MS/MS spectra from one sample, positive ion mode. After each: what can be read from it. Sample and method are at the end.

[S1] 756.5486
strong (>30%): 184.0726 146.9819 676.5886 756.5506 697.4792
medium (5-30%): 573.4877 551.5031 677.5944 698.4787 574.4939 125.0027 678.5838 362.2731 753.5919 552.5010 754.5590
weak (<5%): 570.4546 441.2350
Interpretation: Candidate ion formulas, none certain: C40H80NNaO8P+, score 0.23. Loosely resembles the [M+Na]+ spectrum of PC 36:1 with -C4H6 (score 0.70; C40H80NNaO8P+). RT = 662 s

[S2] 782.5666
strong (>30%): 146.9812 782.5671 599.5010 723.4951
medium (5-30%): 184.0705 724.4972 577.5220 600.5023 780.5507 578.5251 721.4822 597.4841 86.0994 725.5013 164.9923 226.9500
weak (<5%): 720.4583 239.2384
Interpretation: Probably PC 34:1, C42H82NO8P, as [M+Na]+. RT = 706 s.
Fragment ions: 782.5671 = precursor; 723.4951 = C39H73NaO8P+ (C3H9N lost); 239.2384 = C16H31O+; 164.9923 = C2H7NaO5P+; 146.9812 = C2H5NaO4P+

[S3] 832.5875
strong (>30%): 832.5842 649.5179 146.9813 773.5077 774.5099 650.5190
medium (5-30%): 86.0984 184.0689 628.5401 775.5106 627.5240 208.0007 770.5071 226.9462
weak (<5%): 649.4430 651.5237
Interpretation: Best ion formula, uncertain: C46H84NNaO8P+. RT = 687 s.
Fragment ions: 832.5842 = precursor; 773.5077 = C43H75NaO8P+ (C3H9N lost); 628.5401 = C35H76NNaO4P+; 146.9813 = C2H5NaO4P+

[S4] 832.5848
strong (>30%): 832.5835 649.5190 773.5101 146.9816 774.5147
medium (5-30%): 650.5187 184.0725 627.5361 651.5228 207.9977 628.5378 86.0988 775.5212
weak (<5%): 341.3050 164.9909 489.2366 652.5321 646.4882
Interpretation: Best ion formula, uncertain: C46H84NNaO8P+. RT = 728 s.
Fragment ions: 832.5835 = precursor; 774.5147 = C43H76NaO8P+•; 773.5101 = C43H75NaO8P+ (C3H9N lost); 652.5321 = C42H70NO4+ (C4H14NaO4P lost); 489.2366 = C25H39NaO6P+; 341.3050 = C21H41O3+; 207.9977 = C3H8NNaO6P+; 146.9816 = C2H5NaO4P+

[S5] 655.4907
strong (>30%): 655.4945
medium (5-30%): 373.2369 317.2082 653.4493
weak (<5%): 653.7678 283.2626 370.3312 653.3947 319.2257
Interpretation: Best ion formula, uncertain: C39H68NaO6+. RT = 620 s.
Fragment ions: 655.4945 = precursor; 317.2082 = C18H30NaO3+; 283.2626 = C18H35O2+

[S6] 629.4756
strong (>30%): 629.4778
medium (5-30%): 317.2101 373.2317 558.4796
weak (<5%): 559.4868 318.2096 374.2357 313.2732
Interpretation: Best ion formula, uncertain: C37H66NaO6+. This scan alone may not settle the call. RT = 619 s

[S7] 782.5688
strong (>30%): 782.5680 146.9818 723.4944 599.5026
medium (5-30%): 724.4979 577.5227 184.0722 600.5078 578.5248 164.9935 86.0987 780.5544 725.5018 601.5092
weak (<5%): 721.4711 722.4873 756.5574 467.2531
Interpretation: Probably PC 34:1, C42H82NO8P, as [M+Na]+. RT = 724 s.
Fragment ions: 782.5680 = precursor; 723.4944 = C39H73NaO8P+ (C3H9N lost); 146.9818 = C2H5NaO4P+

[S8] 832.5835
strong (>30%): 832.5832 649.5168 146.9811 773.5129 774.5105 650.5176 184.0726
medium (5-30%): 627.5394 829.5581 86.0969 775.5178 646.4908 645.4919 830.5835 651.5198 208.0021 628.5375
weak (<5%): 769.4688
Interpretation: Best ion formula, uncertain: C46H84NNaO8P+. RT = 641 s.
Fragment ions: 832.5832 = precursor; 773.5129 = C43H75NaO8P+ (C3H9N lost); 627.5394 = C44H69NO+•; 146.9811 = C2H5NaO4P+; 86.0969 = C5H12N+

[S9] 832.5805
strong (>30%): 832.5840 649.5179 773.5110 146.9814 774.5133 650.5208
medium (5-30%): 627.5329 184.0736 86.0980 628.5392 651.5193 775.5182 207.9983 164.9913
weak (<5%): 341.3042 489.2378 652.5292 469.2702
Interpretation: Best ion formula, uncertain: C46H84NNaO8P+. RT = 726 s.
Fragment ions: 832.5840 = precursor; 773.5110 = C43H75NaO8P+ (C3H9N lost); 341.3042 = C21H41O3+; 207.9983 = C3H8NNaO6P+; 146.9814 = C2H5NaO4P+

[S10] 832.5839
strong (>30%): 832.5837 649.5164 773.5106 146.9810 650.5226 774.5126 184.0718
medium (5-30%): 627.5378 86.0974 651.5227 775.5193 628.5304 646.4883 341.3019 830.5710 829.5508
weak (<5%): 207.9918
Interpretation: Best ion formula, uncertain: C46H84NNaO8P+. RT = 656 s.
Fragment ions: 832.5837 = precursor; 773.5106 = C43H75NaO8P+ (C3H9N lost); 650.5226 = C37H74NNaO4P+ (C9H10O4 lost); 146.9810 = C2H5NaO4P+; 86.0974 = C5H12N+

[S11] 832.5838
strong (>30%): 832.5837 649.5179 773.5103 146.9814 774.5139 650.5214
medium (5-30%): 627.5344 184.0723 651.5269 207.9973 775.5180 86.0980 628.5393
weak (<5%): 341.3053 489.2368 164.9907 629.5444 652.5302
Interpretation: Best ion formula, uncertain: C46H84NNaO8P+. RT = 730 s.
Fragment ions: 832.5837 = precursor; 773.5103 = C43H75NaO8P+ (C3H9N lost); 489.2368 = C25H39NaO6P+; 341.3053 = C21H41O3+; 207.9973 = C3H8NNaO6P+; 146.9814 = C2H5NaO4P+

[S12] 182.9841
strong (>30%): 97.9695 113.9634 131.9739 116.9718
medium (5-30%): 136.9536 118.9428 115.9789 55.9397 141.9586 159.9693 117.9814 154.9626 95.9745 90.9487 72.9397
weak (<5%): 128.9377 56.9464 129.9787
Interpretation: Reads as inorganic or metal-containing ion. RT = 743 s

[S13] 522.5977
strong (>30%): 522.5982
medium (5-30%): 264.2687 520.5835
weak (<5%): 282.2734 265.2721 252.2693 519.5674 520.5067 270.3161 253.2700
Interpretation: Best ion formula, uncertain: C36H76N+. RT = 649 s

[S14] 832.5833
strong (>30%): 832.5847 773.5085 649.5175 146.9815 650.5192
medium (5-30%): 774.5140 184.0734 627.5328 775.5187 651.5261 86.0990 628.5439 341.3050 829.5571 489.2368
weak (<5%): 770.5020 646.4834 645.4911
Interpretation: Best ion formula, uncertain: C46H84NNaO8P+. Class: Glycerophospholipids. RT = 654 s.
Fragment ions: 832.5847 = precursor; 773.5085 = C43H75NaO8P+ (C3H9N lost); 646.4834 = C35H69NO7P+ (C11H15NaO lost); 645.4911 = C43H65O4+ (C3H19NNaO4P lost); 489.2368 = C25H39NaO6P+; 341.3050 = C21H41O3+; 146.9815 = C2H5NaO4P+

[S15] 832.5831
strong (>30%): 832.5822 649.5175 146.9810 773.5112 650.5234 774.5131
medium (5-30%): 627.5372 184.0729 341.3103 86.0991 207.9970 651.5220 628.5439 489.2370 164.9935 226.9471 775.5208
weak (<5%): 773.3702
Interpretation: Best ion formula, uncertain: C46H84NNaO8P+. RT = 721 s.
Fragment ions: 832.5822 = precursor; 773.5112 = C43H75NaO8P+ (C3H9N lost); 627.5372 = C41H71O4+; 489.2370 = C25H39NaO6P+; 164.9935 = C2H7NaO5P+; 146.9810 = C2H5NaO4P+

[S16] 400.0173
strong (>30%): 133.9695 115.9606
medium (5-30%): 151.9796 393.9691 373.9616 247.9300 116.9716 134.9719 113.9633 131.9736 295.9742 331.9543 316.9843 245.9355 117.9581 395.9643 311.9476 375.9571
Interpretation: Reads as inorganic or metal-containing ion. RT = 750 s

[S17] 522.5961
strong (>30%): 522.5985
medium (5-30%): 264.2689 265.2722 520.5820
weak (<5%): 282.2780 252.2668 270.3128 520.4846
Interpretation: Best ion formula, uncertain: C36H76N+. RT = 656 s

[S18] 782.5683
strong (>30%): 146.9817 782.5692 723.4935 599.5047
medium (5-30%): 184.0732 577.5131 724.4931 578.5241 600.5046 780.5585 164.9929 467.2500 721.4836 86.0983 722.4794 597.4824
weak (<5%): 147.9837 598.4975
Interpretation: Probably PC 34:1, C42H82NO8P, as [M+Na]+. RT = 705 s.
Fragment ions: 782.5692 = precursor; 724.4931 = C38H72NNaO8P+ (C4H10 lost); 723.4935 = C39H73NaO8P+ (C3H9N lost); 164.9929 = C2H7NaO5P+; 146.9817 = C2H5NaO4P+

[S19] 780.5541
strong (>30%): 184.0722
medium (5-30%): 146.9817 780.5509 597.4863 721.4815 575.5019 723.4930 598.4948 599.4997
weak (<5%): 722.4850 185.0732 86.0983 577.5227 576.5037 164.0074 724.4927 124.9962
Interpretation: Best ion formula, uncertain: C42H80NNaO8P+. RT = 615 s

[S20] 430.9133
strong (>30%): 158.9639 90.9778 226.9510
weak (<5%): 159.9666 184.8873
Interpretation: Reads as salt cluster ion (C6H6O12Na7+). RT = 732 s

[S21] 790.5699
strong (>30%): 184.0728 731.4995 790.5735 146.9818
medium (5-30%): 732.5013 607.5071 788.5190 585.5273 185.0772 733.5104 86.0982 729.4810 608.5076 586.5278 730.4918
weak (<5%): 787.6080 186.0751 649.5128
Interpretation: Best ion formula, uncertain: C44H82NNaO7P+. Class: Glycerophospholipids. RT = 606 s.
Fragment ions: 790.5735 = precursor; 731.4995 = C41H73NaO7P+ (C3H9N lost); 146.9818 = C2H5NaO4P+

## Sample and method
Species: Mus musculus
Mass spectrometer: impact
Preparation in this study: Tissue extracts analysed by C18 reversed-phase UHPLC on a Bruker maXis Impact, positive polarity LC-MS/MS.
Treatment: Candida colonization
Method: C18 RP-UHPLC positive maXis Impact
Material: uterus
MassIVE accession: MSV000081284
